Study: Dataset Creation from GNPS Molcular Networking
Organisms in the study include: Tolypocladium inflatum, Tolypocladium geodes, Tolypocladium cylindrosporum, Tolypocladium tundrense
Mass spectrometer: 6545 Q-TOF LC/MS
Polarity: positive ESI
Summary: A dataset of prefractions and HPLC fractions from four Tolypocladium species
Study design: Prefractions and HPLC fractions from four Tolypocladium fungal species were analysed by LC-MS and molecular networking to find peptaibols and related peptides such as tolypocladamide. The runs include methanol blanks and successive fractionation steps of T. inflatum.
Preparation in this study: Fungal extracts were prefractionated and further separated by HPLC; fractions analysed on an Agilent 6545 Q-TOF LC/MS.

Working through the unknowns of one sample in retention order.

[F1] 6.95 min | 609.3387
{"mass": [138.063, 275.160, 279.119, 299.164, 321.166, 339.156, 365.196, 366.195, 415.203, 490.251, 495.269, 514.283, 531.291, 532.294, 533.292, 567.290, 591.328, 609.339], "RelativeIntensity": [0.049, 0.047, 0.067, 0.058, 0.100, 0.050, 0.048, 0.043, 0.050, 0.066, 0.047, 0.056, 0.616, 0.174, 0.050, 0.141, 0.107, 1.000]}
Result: Neutral losses: H2O to 591.328, C3H6 to 567.290, C6H6 to 531.291.

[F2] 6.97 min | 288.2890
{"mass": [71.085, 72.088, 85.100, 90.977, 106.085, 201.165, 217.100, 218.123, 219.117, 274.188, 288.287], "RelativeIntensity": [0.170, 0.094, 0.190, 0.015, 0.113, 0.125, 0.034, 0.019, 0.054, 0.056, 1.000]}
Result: Ion formula probably C17H38NO2+.

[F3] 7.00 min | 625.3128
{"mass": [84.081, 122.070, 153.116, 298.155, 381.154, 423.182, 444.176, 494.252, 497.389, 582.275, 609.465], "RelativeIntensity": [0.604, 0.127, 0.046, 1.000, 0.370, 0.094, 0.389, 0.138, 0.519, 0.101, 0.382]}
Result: Fragments with one fitting formula: 122.070 C6H8N3+, 84.081 C5H10N+.

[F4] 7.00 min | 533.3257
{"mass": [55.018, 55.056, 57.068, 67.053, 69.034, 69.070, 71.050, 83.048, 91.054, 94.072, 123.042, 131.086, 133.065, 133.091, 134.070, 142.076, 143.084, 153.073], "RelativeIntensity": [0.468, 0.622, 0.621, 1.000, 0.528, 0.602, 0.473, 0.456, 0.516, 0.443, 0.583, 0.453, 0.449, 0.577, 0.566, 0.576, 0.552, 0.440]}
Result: Fragments with one fitting formula: 131.086 C10H11+, 91.054 C7H7+, 71.050 C4H7O+, 69.070 C5H9+, 69.034 C4H5O+, 55.018 C3H3O+.

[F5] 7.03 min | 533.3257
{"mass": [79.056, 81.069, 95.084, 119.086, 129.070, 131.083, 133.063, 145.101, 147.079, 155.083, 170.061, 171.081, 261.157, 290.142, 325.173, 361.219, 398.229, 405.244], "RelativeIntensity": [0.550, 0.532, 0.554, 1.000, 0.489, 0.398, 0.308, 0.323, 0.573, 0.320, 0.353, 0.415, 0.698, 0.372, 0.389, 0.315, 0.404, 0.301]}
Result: Fragments with one fitting formula: 145.101 C11H13+, 129.070 C10H9+, 119.086 C9H11+.

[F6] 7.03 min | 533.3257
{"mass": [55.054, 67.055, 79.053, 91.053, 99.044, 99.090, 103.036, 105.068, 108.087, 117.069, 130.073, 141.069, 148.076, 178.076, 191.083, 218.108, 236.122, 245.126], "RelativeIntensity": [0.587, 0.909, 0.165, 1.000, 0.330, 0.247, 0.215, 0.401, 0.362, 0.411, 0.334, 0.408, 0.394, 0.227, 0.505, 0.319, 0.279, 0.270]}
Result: Fragments with one fitting formula: 141.069 C11H9+, 79.053 C6H7+, 67.055 C5H7+, 55.054 C4H7+.

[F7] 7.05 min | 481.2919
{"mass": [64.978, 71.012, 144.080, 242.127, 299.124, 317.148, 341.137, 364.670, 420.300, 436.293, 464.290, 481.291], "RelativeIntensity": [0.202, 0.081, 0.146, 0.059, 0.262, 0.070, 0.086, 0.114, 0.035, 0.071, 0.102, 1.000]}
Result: Fragments with one fitting formula: 144.080 C10H10N+, 71.012 C3H3O2+.

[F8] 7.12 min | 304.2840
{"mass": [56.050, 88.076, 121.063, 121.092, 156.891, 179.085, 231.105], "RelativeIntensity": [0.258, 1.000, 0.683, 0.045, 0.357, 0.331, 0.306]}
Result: Ion formula probably C17H38NO3+. Some main peaks are unassigned, so the spectrum may be mixed.

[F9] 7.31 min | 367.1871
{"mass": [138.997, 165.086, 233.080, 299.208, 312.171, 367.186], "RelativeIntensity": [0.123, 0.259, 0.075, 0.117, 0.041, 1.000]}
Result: Ion formula probably C21H28NaO4+.

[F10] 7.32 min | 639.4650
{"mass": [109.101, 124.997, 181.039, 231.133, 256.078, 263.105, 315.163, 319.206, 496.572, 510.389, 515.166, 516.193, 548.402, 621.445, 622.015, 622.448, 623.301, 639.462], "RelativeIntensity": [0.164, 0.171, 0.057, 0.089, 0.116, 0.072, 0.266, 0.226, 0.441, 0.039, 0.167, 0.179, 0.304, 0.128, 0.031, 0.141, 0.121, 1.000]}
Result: Neutral losses: C3H9NO2 to 548.402. Fragments with one fitting formula: 109.101 C8H13+.

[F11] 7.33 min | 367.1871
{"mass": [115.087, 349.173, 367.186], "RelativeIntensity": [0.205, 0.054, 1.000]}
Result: Ion formula probably C21H28NaO4+. This scan alone may not settle the call.

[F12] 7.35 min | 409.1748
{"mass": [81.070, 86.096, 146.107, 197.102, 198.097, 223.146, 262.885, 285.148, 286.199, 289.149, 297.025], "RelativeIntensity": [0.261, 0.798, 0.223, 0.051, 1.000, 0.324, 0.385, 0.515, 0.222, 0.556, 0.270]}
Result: Ion formula probably C21H26N2NaO5+. This ion alone may not settle the call. Confidence 0.57.
Peak assignments: 81.070 C6H9+ | 86.096 C5H12N+ | 285.148 C18H21O3+

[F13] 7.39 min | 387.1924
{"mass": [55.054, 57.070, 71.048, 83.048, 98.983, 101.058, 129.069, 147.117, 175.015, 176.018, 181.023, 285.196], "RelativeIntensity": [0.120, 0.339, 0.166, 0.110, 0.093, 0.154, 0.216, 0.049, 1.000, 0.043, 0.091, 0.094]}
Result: C19H32O6P+; most likely C19H31O6P as [M+H]+. No structure assigned. Confidence 0.72.
Ranked candidates for C19H31O6P [M+H]+: CC(C)(C)c1ccc(OP2(=O)OCC(CO)(CO)CO2)c(C(C)(C)C)c1 (in silico), p=17% | not listed, p=83%
Peak assignments: 55.054 C4H7+ | 57.070 C4H9+ | 71.048 C4H7O+ | 98.983 H4O4P+ | 129.069 C10H9+ | 147.117 C11H15+ | 175.015 C6H8O4P+

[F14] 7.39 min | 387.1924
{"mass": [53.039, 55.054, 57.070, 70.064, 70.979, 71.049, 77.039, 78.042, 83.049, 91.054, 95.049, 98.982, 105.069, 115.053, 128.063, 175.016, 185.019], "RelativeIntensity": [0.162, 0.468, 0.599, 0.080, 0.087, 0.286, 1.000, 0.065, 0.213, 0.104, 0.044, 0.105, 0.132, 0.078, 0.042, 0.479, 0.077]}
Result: Ion formula probably C19H32O6P+. Confidence 0.55.
Peak assignments: 53.039 C4H5+ | 55.054 C4H7+ | 57.070 C4H9+ | 71.049 C4H7O+ | 77.039 C6H5+ | 83.049 C5H7O+ | 91.054 C7H7+ | 95.049 C6H7O+ | 105.069 C8H9+ | 115.053 C9H7+ | 175.016 C6H8O4P+

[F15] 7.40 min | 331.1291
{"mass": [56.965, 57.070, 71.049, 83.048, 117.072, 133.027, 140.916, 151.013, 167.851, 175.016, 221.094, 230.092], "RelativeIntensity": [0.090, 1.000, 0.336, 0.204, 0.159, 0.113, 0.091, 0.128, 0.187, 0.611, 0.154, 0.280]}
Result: Fragments with one fitting formula: 71.049 C4H7O+, 57.070 C4H9+.
